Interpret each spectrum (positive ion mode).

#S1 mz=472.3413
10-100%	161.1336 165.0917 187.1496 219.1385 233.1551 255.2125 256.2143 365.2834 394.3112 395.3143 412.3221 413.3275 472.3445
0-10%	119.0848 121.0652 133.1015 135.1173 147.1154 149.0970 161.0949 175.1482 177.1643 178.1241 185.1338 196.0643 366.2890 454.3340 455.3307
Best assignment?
Ion formula C29H46NO4+; adduct and structure open. This scan alone may not settle the call. RT 6.7 min.

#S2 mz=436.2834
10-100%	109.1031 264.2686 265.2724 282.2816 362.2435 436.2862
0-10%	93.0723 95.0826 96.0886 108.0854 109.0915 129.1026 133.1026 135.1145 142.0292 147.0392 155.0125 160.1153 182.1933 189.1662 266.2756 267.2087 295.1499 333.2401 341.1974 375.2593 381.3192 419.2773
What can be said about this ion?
C21H43NO6P+; most likely C21H42NO6P as [M+H]+. No structure assigned. RT 6.7 min.
Annotated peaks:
- 264.2686: C18H34N+
- 267.2087: C13H32O3P+
- 362.2435: C18H37NO4P+
- 436.2862: C21H43NO6P+ precursor

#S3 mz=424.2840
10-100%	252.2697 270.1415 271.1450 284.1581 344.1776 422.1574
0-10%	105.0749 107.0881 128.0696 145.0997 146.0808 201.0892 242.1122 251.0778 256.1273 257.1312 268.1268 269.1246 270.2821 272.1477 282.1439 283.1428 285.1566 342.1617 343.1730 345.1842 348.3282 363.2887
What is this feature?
Best ion formula, uncertain: C20H43NO6P+. This scan alone may not settle the call. Some main peaks are unassigned, so the spectrum may be mixed. RT 6.7 min.

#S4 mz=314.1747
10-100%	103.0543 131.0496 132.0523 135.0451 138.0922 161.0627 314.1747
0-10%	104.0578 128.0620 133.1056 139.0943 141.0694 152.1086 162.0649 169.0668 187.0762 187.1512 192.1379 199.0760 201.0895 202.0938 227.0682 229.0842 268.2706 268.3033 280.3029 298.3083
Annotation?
Best ion formula, uncertain: C19H24NO3+. This scan alone may not settle the call. RT 6.7 min.
Annotated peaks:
- 103.0543: C8H7+
- 131.0496: C9H7O+
- 141.0694: C11H9+
- 314.1747: C19H24NO3+ precursor

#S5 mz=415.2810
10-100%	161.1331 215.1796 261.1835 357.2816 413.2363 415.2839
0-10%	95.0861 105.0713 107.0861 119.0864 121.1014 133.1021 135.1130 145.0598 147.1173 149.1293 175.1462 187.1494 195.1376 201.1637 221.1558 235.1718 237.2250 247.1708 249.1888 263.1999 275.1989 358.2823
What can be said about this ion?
Fragments with one fitting formula: 147.1173 C11H15+, 145.0598 C5H9N2O3+, 135.1130 C5H15N2O2+, 121.1014 C9H13+, 107.0861 C8H11+, 95.0861 C7H11+. No formula scored well. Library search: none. RT 6.8 min.

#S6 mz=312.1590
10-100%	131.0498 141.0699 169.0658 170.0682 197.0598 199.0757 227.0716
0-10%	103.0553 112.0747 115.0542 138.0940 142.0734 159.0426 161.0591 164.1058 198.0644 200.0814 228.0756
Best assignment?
Ion formula C19H22NO3+; adduct and structure open. RT 6.8 min.

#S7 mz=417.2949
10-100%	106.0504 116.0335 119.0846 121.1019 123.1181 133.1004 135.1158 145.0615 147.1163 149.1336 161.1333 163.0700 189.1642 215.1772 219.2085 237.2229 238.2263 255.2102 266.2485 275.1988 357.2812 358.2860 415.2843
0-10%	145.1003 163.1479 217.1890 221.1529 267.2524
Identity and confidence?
Fragments with one fitting formula: 163.1479 C12H19+, 147.1163 C11H15+, 145.1003 C11H13+, 133.1004 C10H13+, 119.0846 C9H11+, 116.0335 C4H6NO3+, 106.0504 C3H8NO3+. No formula scored well. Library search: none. RT 6.8 min.

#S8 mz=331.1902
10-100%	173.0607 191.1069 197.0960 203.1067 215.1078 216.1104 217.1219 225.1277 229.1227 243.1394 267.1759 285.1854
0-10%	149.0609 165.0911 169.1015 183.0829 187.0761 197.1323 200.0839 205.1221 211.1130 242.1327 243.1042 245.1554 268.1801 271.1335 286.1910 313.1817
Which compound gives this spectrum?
Tentatively Carnosol, CC(C)c1cc2c(c(O)c1O)C13CCCC(C)(C)C1CC2OC3=O (C20H26O4, [M+H]+). RT 6.8 min.

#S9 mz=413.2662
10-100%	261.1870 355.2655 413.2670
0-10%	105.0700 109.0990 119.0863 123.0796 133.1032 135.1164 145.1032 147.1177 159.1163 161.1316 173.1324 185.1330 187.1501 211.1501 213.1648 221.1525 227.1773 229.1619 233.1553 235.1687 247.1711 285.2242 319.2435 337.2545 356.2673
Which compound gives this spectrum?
C24H38NaO4+; most likely C24H38O4 as [M+Na]+. No structure assigned. RT 6.9 min.

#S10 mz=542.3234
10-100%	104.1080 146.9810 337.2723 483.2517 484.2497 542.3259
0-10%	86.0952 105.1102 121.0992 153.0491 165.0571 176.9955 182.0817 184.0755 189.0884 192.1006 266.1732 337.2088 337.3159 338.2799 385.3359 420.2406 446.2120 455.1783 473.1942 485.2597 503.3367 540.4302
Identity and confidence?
Best ion formula, uncertain: C26H50NNaO7P+. This scan alone may not settle the call. RT 6.9 min.

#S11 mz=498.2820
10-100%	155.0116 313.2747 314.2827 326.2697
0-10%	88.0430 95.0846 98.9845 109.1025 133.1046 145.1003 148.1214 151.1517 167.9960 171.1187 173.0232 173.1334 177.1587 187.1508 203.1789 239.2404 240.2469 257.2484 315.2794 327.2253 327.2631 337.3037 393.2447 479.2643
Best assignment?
Likely the lipid LPS 16:0 (C22H44NO9P, [M+H]+). RT 7.0 min.
Annotated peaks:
- 145.1003: C11H13+
- 203.1789: C15H23+
- 257.2484: C16H33O2+
- 313.2747: C19H37O3+
- 326.2697: C19H36NO3+

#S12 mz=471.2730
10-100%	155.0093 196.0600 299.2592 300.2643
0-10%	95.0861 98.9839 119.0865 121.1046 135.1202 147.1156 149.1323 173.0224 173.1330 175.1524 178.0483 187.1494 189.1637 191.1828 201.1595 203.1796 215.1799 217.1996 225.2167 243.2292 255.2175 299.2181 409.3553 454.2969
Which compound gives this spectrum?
Best ion formula, uncertain: C21H44O9P+. This scan alone may not settle the call. RT 7.0 min.

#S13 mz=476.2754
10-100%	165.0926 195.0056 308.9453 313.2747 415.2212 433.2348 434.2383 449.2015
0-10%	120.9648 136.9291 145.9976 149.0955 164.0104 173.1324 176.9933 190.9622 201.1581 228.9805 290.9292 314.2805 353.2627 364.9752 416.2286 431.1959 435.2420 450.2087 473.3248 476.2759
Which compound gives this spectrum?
A weak lead: LPE 16:0, C21H44NO7P, [M+Na]+. RT 7.1 min.

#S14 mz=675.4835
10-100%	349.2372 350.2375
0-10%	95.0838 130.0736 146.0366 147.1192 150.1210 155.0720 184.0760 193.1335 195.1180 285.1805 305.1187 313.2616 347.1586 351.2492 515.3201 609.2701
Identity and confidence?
Best ion formula, uncertain: C38H68NaO8+. RT 7.2 min.
Annotated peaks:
- 349.2372: C21H33O4+
- 351.2492: C19H36NaO4+

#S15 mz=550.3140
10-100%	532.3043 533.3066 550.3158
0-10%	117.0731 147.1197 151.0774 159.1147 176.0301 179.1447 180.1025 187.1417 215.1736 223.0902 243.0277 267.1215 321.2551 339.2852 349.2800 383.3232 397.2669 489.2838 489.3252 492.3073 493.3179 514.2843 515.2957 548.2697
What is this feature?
C31H45NNaO6+; most likely C31H45NO6 as [M+Na]+. No structure assigned. Likely class: Steroids and steroid derivatives. This scan alone may not settle the call. RT 7.2 min.
Structure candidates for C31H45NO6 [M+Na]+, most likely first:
- 0.10 CC(CCC(=O)Nc1ccc(O)c(C(=O)O)c1)C1CCC2C3C(O)CC4CC(O)CCC4(C)C3CCC12C
- 0.10 CC(CCC(=O)Nc1ccc(O)c(C(=O)O)c1)C1CCC2C3CCC4CC(O)CCC4(C)C3CC(O)C12C (in silico)
- 0.03 CC(CCC(=O)c1ccc(O)c(C(=O)O)c1N)C1CCC2C3C(O)CC4CC(O)CCC4(C)C3CCC12C
- 0.77 other
Annotated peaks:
- 180.1025: C10H14NO2+
- 243.0277: C13H7O5+
- 267.1215: C14H19O5+
- 492.3073: C29H43NNaO4+
- 532.3043: C31H43NNaO5+
- 550.3158: C31H45NNaO6+ precursor

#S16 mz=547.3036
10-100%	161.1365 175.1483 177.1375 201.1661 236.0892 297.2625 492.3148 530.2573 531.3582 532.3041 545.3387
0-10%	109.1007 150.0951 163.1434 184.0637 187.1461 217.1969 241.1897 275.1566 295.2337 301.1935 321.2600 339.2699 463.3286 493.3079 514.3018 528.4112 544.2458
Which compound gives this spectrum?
Fragments with one fitting formula: 163.1434 C7H19N2O2+, 109.1007 C8H13+. No formula scored well. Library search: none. RT 7.2 min.

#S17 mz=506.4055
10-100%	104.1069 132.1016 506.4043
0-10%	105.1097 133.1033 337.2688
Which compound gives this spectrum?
Fragments with one fitting formula: 104.1069 C5H14NO+. Candidate ion formulas, none certain: C27H56NO7+ (score 0.84, explains 76%). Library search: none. RT 7.3 min.

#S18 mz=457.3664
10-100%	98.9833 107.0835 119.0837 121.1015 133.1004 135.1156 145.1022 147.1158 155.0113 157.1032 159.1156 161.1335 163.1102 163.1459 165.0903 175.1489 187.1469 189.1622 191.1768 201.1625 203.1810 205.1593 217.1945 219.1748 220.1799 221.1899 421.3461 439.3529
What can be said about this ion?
Mass differences fit 2 H2O to 421.3461. Fragments with one fitting formula: 133.1004 C10H13+, 121.1015 C9H13+. No formula scored well. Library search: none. RT 7.3 min.

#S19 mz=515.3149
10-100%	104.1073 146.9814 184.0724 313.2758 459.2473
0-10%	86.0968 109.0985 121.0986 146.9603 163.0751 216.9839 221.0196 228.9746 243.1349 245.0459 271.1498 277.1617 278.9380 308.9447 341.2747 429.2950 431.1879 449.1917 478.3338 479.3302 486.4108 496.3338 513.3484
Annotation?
Fragments with one fitting formula: 104.1073 C5H14NO+, 86.0968 C5H12N+. No formula scored well. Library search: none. RT 7.3 min.

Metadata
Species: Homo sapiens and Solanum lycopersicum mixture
Mass spectrometer: maXis
Study design: Benchmark dataset of defined mixtures of four extracts (NIST human serum, two human fecal samples, tomato seedling) at different ratios, run in triplicate. Three chromatographic conditions were run on a qTOF to test ordination methods.
Extract: 70/30 methanol/water, SPE Oasis HLB
Serum percent: 0
Material: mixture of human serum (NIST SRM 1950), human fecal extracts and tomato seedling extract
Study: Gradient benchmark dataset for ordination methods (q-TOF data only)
